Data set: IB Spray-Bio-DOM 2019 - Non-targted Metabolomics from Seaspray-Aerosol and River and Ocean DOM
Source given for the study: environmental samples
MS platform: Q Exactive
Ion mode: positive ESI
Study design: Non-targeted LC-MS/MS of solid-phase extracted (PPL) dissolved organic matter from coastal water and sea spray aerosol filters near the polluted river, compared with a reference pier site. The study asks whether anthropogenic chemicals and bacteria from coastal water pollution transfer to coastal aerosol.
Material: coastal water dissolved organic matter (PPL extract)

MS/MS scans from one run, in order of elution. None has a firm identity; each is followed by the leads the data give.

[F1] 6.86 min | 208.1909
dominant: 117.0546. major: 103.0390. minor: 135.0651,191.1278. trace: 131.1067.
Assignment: Best ion formula, uncertain: C10H26NO3+. This scan alone may not settle the call. Some main peaks are unassigned, so the spectrum may be mixed.

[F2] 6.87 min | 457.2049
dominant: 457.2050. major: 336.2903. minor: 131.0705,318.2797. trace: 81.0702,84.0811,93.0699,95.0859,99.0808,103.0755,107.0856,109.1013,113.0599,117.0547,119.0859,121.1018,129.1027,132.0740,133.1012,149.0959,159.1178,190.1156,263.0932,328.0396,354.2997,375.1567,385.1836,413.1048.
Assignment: Fragments with one fitting formula: 149.0959 C10H13O+, 131.0705 C6H11O3+, 129.1027 C6H13N2O+, 121.1018 C9H13+, 119.0859 C9H11+, 117.0547 C5H9O3+, 113.0599 C6H9O2+, 109.1013 C8H13+, 107.0856 C8H11+, 103.0755 C5H11O2+, 99.0808 C6H11O+, 95.0859 C7H11+, 93.0699 C7H9+, 84.0811 C5H10N+, 81.0702 C6H9+.

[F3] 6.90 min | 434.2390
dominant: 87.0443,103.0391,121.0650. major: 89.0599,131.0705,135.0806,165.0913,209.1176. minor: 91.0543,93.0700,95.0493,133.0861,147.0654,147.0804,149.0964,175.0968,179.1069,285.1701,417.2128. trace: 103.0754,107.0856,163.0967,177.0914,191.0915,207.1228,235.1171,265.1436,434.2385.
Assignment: Tentatively O=C(O)COCCOCCOCCOCCOCCOCCOc1ccccc1 (C20H32O9, [M+NH4]+). Confidence 0.53.
Candidates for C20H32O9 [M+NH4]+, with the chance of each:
  O=C(O)COCCOCCOCCOCCOCCOCCOc1ccccc1: 53%
  not listed: 47%
Annotated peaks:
  434.2385 = C20H36NO9+ precursor
  417.2128 = C20H33O9+
  285.1701 = C15H25O5+
  209.1176 = C12H17O3+
  179.1069 = C11H15O2+
  175.0968 = C8H15O4+
  165.0913 = C10H13O2+
  149.0964 = C10H13O+
  147.0804 = C10H11O+
  147.0654 = C6H11O4+
  135.0806 = C9H11O+
  131.0705 = C6H11O3+
  121.0650 = C8H9O+
  103.0391 = C4H7O3+
  95.0493 = C6H7O+
  93.0700 = C7H9+
  91.0543 = C7H7+
  89.0599 = C4H9O2+
  87.0443 = C4H7O2+

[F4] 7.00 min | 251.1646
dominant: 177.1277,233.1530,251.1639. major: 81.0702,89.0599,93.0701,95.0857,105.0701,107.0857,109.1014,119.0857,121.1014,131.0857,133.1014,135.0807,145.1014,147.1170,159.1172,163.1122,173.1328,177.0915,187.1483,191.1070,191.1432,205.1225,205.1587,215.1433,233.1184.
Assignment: Ion C15H23O3+, likely [M+H]+ of C15H22O3; structure open. Confidence 0.87.
Annotated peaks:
  251.1639 = C15H23O3+ precursor
  215.1433 = C15H19O+
  205.1587 = C14H21O+
  205.1225 = C13H17O2+
  191.1432 = C13H19O+
  191.1070 = C12H15O2+
  187.1483 = C14H19+
  177.1277 = C12H17O+
  177.0915 = C11H13O2+
  173.1328 = C13H17+
  163.1122 = C11H15O+
  159.1172 = C12H15+
  147.1170 = C11H15+
  145.1014 = C11H13+
  135.0807 = C9H11O+
  131.0857 = C10H11+
  121.1014 = C9H13+
  119.0857 = C9H11+
  109.1014 = C8H13+
  107.0857 = C8H11+
  105.0701 = C8H9+
  95.0857 = C7H11+
  93.0701 = C7H9+
  81.0702 = C6H9+

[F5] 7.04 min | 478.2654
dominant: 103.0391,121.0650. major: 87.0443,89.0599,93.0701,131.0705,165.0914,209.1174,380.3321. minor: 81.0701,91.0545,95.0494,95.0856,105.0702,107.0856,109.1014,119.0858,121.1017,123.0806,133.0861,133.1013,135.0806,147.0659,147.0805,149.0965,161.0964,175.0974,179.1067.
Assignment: Tentatively O=C(O)COCCOCCOCCOCCOCCOCCOCCOc1ccccc1 (C22H36O10, [M+NH4]+). Confidence 0.52.
Candidates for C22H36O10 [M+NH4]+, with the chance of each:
  O=C(O)COCCOCCOCCOCCOCCOCCOCCOc1ccccc1: 52%
  not listed: 48%
Annotated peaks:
  209.1174 = C12H17O3+
  179.1067 = C11H15O2+
  175.0974 = C8H15O4+
  165.0914 = C10H13O2+
  161.0964 = C11H13O+
  149.0965 = C10H13O+
  147.0805 = C10H11O+
  147.0659 = C6H11O4+
  135.0806 = C9H11O+
  131.0705 = C6H11O3+
  123.0806 = C8H11O+
  121.1017 = C9H13+
  121.0650 = C8H9O+
  119.0858 = C9H11+
  109.1014 = C8H13+
  107.0856 = C8H11+
  105.0702 = C8H9+
  103.0391 = C4H7O3+
  95.0856 = C7H11+
  95.0494 = C6H7O+
  93.0701 = C7H9+
  91.0545 = C7H7+
  89.0599 = C4H9O2+
  87.0443 = C4H7O2+
  81.0701 = C6H9+

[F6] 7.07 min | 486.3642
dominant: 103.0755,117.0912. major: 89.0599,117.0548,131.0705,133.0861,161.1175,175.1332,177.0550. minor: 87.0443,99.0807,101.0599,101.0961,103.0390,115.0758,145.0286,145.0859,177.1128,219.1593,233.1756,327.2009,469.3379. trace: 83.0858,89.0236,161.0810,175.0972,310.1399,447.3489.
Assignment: Ion C23H52NO9+, likely [M+NH4]+ of C23H48O9; structure open. Confidence 0.89.
Annotated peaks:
  469.3379 = C23H49O9+
  327.2009 = C14H31O8+
  233.1756 = C12H25O4+
  219.1593 = C11H23O4+
  177.1128 = C8H17O4+
  177.0550 = C10H9O3+
  175.1332 = C9H19O3+
  161.1175 = C8H17O3+
  145.0859 = C7H13O3+
  145.0286 = C9H5O2+
  131.0705 = C6H11O3+
  117.0912 = C6H13O2+
  117.0548 = C5H9O3+
  115.0758 = C6H11O2+
  103.0755 = C5H11O2+
  103.0390 = C4H7O3+
  101.0961 = C6H13O+
  101.0599 = C5H9O2+
  99.0807 = C6H11O+
  89.0599 = C4H9O2+
  87.0443 = C4H7O2+

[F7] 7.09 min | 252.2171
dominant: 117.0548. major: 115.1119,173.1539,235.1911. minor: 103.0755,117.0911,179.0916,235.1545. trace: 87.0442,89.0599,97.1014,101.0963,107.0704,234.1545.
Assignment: Best ion formula, uncertain: C12H30NO4+. This ion alone may not settle the call. Confidence 0.80.
Annotated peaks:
  235.1911 = C12H27O4+
  173.1539 = C10H21O2+
  117.0911 = C6H13O2+
  117.0548 = C5H9O3+
  115.1119 = C7H15O+
  103.0755 = C5H11O2+

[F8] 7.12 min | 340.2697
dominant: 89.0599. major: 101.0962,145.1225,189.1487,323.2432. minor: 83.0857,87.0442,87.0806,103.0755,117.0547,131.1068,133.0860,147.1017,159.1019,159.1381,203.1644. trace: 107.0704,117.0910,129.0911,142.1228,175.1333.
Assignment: [M+NH4]+ of C16H34O6; a weak lead is 2-[2-[4-[2-(2-butoxyethoxy)ethoxy]butoxy]ethoxy]ethanol, CCCCOCCOCCOCCCCOCCOCCO or something close to it. Confidence 0.51.
Annotated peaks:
  323.2432 = C16H35O6+
  159.1381 = C9H19O2+
  159.1019 = C8H15O3+
  147.1017 = C7H15O3+
  145.1225 = C8H17O2+
  131.1068 = C7H15O2+
  117.0547 = C5H9O3+
  103.0755 = C5H11O2+
  101.0962 = C6H13O+
  89.0599 = C4H9O2+
  87.0806 = C5H11O+
  87.0442 = C4H7O2+
  83.0857 = C6H11+

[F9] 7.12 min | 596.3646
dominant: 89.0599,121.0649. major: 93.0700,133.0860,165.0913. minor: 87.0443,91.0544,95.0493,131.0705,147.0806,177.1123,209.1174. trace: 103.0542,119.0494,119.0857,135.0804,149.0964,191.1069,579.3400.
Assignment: Likely OCCOCCOCCOCCOCCOCCOCCOCCOCCOCCOCCOc1ccccc1 (C28H50O12, [M+NH4]+). Confidence 0.77.
Candidates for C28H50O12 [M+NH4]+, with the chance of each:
  OCCOCCOCCOCCOCCOCCOCCOCCOCCOCCOCCOc1ccccc1: 77%
  not listed: 23%
Annotated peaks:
  209.1174 = C12H17O3+ (piece *CCOCCOCCOc1ccccc1)
  177.1123 = C8H17O4+ (piece *CCOCCOCCOCCO)
  165.0913 = C10H13O2+ (piece *CCOCCOc1ccccc1)
  147.0806 = C10H11O+
  131.0705 = C6H11O3+
  121.0649 = C8H9O+ (piece *CCOc1ccccc1)
  95.0493 = C6H7O+ (piece *Oc1ccccc1)
  93.0700 = C7H9+
  91.0544 = C7H7+
  89.0599 = C4H9O2+ (piece *CCOCCO)
  87.0443 = C4H7O2+

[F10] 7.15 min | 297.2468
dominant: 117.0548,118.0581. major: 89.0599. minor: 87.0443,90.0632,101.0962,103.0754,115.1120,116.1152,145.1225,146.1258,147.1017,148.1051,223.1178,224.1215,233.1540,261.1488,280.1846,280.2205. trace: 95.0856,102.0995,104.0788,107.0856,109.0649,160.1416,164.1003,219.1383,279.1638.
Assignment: Ion C14H34NO5+, likely [M+NH4]+ of C14H30O5; structure open. The selected precursor is its M+1 isotope peak. Confidence 0.81.

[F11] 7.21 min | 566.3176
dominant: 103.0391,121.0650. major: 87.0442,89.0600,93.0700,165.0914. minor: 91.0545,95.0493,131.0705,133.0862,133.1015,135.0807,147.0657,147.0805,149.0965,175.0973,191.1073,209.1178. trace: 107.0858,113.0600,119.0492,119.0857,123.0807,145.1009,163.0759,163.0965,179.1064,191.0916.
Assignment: Tentatively O=C(O)COCCOCCOCCOCCOCCOCCOCCOCCOCCOc1ccccc1 (C26H44O12, [M+NH4]+). Confidence 0.56.
Candidates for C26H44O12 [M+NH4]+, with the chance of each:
  O=C(O)COCCOCCOCCOCCOCCOCCOCCOCCOCCOc1ccccc1: 56%
  not listed: 44%
Annotated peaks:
  209.1178 = C12H17O3+
  191.1073 = C12H15O2+
  175.0973 = C8H15O4+
  165.0914 = C10H13O2+
  149.0965 = C10H13O+
  147.0805 = C10H11O+
  147.0657 = C6H11O4+
  135.0807 = C9H11O+
  131.0705 = C6H11O3+
  121.0650 = C8H9O+
  103.0391 = C4H7O3+
  95.0493 = C6H7O+
  93.0700 = C7H9+
  91.0545 = C7H7+
  89.0600 = C4H9O2+
  87.0442 = C4H7O2+

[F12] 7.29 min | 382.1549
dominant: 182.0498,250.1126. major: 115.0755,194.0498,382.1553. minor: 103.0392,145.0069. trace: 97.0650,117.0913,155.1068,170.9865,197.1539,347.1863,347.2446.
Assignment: Likely CSc1nc(NCC=C(C)C)c2ncn(C3OC(CO)C(O)C3O)c2n1 (C16H23N5O4S, [M+H]+). Confidence 0.75.
Candidates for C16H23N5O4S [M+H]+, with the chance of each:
  CSc1nc(NCC=C(C)C)c2ncn(C3OC(CO)C(O)C3O)c2n1: 75%
  not listed: 25%
Annotated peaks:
  382.1553 = C16H24N5O4S+ precursor
  250.1126 = C11H16N5S+ (piece *n1cnc2c(NCC=C(C)C)nc(SC)nc21)
  194.0498 = C7H8N5S+
  182.0498 = C6H8N5S+
  145.0069 = C4H5N2O2S+
  115.0755 = C6H11O2+
  103.0392 = C4H7O3+

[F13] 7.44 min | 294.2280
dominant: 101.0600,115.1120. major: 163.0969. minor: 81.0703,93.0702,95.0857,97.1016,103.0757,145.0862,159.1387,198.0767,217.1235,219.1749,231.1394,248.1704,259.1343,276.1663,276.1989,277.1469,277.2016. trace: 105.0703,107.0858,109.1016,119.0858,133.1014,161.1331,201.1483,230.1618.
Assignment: Best ion formula, uncertain: C14H32NO5+. Confidence 0.84.
Annotated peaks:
  277.2016 = C14H29O5+
  163.0969 = C7H15O4+
  159.1387 = C9H19O2+
  145.0862 = C7H13O3+
  115.1120 = C7H15O+
  103.0757 = C5H11O2+
  101.0600 = C5H9O2+
  97.1016 = C7H13+
  95.0857 = C7H11+
  93.0702 = C7H9+
  81.0703 = C6H9+

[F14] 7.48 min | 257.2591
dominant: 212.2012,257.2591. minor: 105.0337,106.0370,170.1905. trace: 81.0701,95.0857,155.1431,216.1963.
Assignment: Likely N-[3-(dimethylamino)propyl]decanamide, CCCCCCCCCC(=O)NCCCN(C)C (C15H32N2O, [M+H]+). Confidence 0.76.
Candidates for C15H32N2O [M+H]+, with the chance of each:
  N-[3-(dimethylamino)propyl]decanamide, CCCCCCCCCC(=O)NCCCN(C)C: 76%
  not listed: 24%
Annotated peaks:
  257.2591 = C15H33N2O+ precursor
  212.2012 = C13H26NO+
  170.1905 = C11H24N+

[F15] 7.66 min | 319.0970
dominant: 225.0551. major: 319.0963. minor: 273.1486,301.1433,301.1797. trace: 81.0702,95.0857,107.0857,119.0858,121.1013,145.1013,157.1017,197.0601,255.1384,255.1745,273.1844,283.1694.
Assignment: [M+H]+ of C20H14O4; a weak lead is Phenolphthalein, O=C1OC(c2ccc(O)cc2)(c2ccc(O)cc2)c2ccccc21 or something close to it. Confidence 0.62.
Candidates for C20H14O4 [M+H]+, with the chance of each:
  Phenolphthalein, O=C1OC(c2ccc(O)cc2)(c2ccc(O)cc2)c2ccccc21: 17%
  Diphenyl isophthalate, O=C(Oc1ccccc1)c1cccc(C(=O)Oc2ccccc2)c1: 4%
  3,3-bis(3-hydroxyphenyl)-2-benzofuran-1-one, O=C1OC(c2cccc(O)c2)(c2cccc(O)c2)c2ccccc21: 3%
  not listed: 76%
Annotated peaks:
  319.0963 = C20H15O4+ precursor
  225.0551 = C14H9O3+
